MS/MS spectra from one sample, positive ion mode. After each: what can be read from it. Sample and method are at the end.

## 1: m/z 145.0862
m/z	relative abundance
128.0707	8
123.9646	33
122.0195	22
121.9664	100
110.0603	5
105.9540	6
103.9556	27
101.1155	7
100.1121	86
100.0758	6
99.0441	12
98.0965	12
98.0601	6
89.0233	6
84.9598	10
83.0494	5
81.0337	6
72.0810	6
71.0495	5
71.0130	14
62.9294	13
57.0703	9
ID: Neutral losses: C2H6O to 99.0441. Best ion formula, uncertain: C7H13O3+. The call may need more than this one scan. Much of the strong signal is not assigned to this ion. tR 4.5 min.

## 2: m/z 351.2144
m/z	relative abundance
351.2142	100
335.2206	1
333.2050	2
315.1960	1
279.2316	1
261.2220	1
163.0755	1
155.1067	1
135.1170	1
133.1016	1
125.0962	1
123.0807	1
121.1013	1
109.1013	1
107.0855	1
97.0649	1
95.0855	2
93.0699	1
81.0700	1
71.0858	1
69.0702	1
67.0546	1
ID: Neutral losses: H2O to 333.2050. Ion C18H32NaO5+, likely [M+Na]+ of C18H32O5; structure open. This scan alone may not settle the call. Confidence 0.73. tR 4.5 min.

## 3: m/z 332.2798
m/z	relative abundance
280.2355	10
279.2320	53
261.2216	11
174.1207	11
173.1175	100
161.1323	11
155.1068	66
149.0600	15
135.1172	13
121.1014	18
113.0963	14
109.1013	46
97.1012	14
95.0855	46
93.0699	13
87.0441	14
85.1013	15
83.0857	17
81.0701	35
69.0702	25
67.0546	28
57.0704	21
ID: Fragment formulas: 279.2320 C18H31O2+, 173.1175 C9H17O3+, 155.1068 C9H15O2+, 95.0855 C7H11+. A weak lead: FA 18:1;O2, C18H34O4, [M+NH4]+. Confidence 0.50. tR 4.5 min.

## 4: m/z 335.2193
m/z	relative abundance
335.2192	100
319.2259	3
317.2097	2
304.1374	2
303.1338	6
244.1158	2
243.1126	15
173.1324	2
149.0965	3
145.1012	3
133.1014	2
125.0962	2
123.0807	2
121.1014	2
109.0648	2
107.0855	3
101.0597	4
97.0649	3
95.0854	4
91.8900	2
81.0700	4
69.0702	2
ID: Neutral losses: H2O to 317.2097. Best ion formula, uncertain: C18H32NaO4+. This scan alone may not settle the call. Confidence 0.87. tR 4.5 min.

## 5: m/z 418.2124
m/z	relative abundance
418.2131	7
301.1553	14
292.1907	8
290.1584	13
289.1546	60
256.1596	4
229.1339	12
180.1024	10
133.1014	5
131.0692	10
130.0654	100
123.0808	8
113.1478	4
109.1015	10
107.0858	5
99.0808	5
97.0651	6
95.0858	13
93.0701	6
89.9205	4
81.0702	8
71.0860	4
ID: Ion C25H28N3O3+, likely [M+H]+ of C25H27N3O3; structure open. Confidence 0.83. tR 4.5 min.

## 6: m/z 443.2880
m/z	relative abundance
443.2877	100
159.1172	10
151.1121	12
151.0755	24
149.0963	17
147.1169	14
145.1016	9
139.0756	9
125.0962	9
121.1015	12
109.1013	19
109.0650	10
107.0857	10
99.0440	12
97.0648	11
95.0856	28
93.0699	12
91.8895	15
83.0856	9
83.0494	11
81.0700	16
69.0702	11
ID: Ion C24H40N2NaO4+, likely [M+Na]+ of C24H40N2O4; structure open. This ion alone may not settle the call. Confidence 0.73. tR 4.6 min.

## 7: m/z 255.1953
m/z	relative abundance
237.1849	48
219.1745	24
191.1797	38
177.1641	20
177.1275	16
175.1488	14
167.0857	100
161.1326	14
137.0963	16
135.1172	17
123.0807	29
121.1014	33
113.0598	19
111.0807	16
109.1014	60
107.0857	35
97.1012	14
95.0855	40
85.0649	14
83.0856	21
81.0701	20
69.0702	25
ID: Neutral losses: H2O to 237.1849, 2 H2O to 219.1745, CH2O2 + H2O to 191.1797. Ion C15H27O3+, likely [M+H]+ of C15H26O3; structure open. Confidence 0.88. tR 4.6 min.

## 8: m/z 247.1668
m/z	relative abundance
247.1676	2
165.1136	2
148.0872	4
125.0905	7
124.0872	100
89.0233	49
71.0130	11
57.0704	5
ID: Composition C14H24NaO2+; not identified further. This ion alone may not settle the call. tR 4.6 min.

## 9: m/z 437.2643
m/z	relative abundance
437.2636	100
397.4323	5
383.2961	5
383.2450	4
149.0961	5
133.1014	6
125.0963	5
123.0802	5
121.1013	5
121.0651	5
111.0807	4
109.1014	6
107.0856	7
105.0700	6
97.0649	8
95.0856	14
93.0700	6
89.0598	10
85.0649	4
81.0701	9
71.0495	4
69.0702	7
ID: Fragments with one fitting formula: 133.1014 C10H13+, 109.1014 C8H13+, 107.0856 C8H11+, 97.0649 C6H9O+, 95.0856 C7H11+, 89.0598 C4H9O2+, 81.0701 C6H9+, 69.0702 C5H9+. Ranked ion formulas (unconfirmed): C23H37N2O6+ (87% of fragment height). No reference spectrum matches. tR 4.6 min.

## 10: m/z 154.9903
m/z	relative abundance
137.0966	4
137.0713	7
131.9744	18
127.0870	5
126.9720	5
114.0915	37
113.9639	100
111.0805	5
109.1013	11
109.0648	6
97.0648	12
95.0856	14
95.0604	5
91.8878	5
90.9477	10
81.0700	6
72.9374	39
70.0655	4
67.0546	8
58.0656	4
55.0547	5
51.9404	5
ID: Probably not a sample metabolite as such: iron adduct ion, FeC4H7N2O+. Confidence 0.96. tR 4.6 min.

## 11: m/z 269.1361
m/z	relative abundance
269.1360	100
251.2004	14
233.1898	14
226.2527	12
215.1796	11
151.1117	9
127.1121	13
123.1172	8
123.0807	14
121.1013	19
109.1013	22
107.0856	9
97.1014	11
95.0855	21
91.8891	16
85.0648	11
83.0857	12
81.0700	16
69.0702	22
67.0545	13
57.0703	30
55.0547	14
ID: Fragments with one fitting formula: 127.1121 C8H15O+, 109.1013 C8H13+, 95.0855 C7H11+, 81.0700 C6H9+, 69.0702 C5H9+, 67.0545 C5H7+, 57.0703 C4H9+, 55.0547 C4H7+. No confident formula. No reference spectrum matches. tR 4.6 min.

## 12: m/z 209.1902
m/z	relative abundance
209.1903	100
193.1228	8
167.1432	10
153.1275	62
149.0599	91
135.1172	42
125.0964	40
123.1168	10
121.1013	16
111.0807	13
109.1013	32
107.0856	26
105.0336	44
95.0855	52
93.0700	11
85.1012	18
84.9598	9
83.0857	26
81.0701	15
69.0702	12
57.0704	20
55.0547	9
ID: Neutral losses: C3H6 to 167.1432, C4H8 to 153.1275. Composition C14H25O+; not identified further. Confidence 1.00. tR 4.6 min.
Structure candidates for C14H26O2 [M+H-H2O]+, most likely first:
- 2,4,7,9-Tetramethyl-5-decyne-4,7-diol, CC(C)CC(C)(O)C#CC(C)(O)CC(C)C, p=30%
- none of these, p=70%

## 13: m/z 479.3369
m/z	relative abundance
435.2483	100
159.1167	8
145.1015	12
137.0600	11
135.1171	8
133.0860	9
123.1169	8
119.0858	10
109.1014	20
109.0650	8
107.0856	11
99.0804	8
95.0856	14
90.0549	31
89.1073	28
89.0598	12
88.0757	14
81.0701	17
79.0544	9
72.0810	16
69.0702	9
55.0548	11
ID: Best ion formula, uncertain: C28H47O6+. This scan alone may not settle the call. Much of the strong signal is not assigned to this ion. tR 4.7 min.

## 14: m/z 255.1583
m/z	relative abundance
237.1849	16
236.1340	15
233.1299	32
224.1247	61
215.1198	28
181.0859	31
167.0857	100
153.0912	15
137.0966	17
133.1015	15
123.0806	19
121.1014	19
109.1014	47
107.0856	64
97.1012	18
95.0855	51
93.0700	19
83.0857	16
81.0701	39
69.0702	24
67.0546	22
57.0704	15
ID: Neutral losses: C6H10O4 to 109.1014. Peaks explained: 167.0857 C13H11+, 107.0856 C8H11+, 95.0855 C7H11+. Ion C14H23O4+, likely [M+H]+ of C14H22O4; structure open. Confidence 0.77. tR 4.7 min.

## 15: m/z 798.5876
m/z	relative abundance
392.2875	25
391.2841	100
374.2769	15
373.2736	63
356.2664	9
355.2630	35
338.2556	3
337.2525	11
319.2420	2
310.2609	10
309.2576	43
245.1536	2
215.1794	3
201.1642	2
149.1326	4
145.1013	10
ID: Likely 12-Ketolithocholic acid, CC(CCC(=O)O)C1CCC2C3CCC4CC(O)CCC4(C)C3CC(=O)C12C or a close isomer (C24H38O4, [2M+NH4]+). This ion alone may not settle the call. Confidence 0.76. tR 4.7 min.

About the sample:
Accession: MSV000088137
